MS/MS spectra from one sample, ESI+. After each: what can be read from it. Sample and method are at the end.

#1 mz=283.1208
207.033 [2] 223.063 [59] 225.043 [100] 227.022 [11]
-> Reads as siloxane background ion. Eluted at 1.4 min.

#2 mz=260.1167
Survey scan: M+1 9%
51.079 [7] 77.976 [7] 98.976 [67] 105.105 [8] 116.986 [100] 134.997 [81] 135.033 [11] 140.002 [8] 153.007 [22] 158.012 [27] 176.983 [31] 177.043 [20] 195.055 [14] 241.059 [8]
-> Reads as calcium adduct ion (CaC10H22NO4+). Eluted at 1.3 min.

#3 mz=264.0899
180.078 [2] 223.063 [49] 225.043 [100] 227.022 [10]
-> Reads as siloxane background ion. Eluted at 1.3 min.

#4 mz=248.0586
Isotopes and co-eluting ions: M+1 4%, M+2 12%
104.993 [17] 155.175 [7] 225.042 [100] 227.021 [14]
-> Reads as siloxane background ion. Eluted at 1.4 min.

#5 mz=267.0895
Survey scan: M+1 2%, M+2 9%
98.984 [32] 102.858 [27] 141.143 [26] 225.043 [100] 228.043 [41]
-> Reads as siloxane background ion. A better scan would help confirm this. Eluted at 1.4 min.

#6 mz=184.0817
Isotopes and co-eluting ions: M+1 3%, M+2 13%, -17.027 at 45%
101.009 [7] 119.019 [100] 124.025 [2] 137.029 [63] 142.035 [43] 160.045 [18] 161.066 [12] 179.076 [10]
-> Reads as magnesium adduct ion (MgC7H14NO3+). Eluted at 1.3 min.

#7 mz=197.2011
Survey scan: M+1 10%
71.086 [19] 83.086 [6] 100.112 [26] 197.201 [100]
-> Likely formula C12H24N2 ([M+H]+, ion C12H25N2+). Eluted at 1.3 min.
Assigned peaks: 197.201 C12H25N2+ (precursor); 100.112 C6H14N+ (loss of C6H11N); 83.086 C6H11+; 71.086 C5H11+

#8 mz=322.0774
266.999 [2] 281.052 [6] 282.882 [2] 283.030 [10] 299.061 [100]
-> Reads as siloxane background ion. Eluted at 1.4 min.

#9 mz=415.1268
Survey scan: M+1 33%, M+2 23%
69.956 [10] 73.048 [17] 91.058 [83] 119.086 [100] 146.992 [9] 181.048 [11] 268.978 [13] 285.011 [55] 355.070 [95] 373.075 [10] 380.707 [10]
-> Reads as siloxane background ion. Eluted at 1.4 min.

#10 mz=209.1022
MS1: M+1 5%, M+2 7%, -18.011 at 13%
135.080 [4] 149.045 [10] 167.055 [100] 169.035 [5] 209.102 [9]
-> Best ion formula, uncertain: C8H17O6+. Eluted at 1.3 min.
Structure candidates for C8H16O6 [M+H]+, most likely first: propan-2-yl (2S,3R,4R)-2,3,4,5-tetrahydroxypentanoate, CC(C)OC(=O)C(O)C(O)C(O)CO 19%; not listed 81%
Assigned peaks: 209.102 C8H17O6+ (precursor); 167.055 C5H11O6+ (loss of C3H6); 149.045 C5H9O5+ (loss of C3H8O)

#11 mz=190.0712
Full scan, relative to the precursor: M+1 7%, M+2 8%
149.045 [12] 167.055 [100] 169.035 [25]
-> Reads as siloxane background ion. Eluted at 1.4 min.

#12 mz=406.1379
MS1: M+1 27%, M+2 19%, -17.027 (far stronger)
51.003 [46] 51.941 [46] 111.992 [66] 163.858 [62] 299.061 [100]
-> Reads as siloxane background ion. A better scan would help confirm this. Eluted at 1.4 min.

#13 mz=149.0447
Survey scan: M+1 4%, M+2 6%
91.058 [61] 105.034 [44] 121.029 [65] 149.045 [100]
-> The ion is C5H9O5+. Another ion of the same compound would help confirm this. Eluted at 1.3 min.

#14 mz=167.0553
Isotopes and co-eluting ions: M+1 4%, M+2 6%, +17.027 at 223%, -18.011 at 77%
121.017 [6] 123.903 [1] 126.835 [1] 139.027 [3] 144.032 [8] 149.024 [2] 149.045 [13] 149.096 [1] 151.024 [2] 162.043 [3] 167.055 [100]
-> Tentatively Xylonic acid, O=C(O)C(O)C(O)C(O)CO (C5H10O6, [M+H]+). Eluted at 1.3 min.

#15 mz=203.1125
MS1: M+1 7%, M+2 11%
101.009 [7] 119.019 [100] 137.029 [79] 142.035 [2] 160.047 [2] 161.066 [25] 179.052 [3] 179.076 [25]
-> Reads as magnesium adduct ion (MgC8H19O4+). Eluted at 1.4 min.

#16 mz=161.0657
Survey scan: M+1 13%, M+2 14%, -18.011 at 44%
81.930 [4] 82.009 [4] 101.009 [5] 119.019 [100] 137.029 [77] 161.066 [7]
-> Reads as magnesium adduct ion (MgC5H13O4+). Eluted at 1.3 min.

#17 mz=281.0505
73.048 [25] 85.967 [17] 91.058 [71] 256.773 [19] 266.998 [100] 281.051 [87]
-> Reads as siloxane background ion. Eluted at 1.4 min.

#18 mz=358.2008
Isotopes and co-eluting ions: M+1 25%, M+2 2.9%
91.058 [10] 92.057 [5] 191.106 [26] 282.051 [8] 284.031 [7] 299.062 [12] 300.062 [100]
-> Best ion formula, uncertain: C21H28NO4+. Some main peaks are unassigned, so the spectrum may be mixed. Eluted at 1.3 min.

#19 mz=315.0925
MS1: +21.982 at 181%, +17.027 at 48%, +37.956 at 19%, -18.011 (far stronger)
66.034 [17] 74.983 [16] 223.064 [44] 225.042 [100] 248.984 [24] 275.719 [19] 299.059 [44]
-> Reads as siloxane background ion. Eluted at 1.3 min.

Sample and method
Source: Homo sapiens
MS platform: Thermo Scientific Q Exactive Orbitrap
This injection: method: lipidomics positive mode; treatment: intracerebroventricular transplantation of allogeneic neural stem cells; time: run-in end (before transplantation); clinical group: secondary progressive multiple sclerosis; material: cerebrospinal fluid; time group: REND
Data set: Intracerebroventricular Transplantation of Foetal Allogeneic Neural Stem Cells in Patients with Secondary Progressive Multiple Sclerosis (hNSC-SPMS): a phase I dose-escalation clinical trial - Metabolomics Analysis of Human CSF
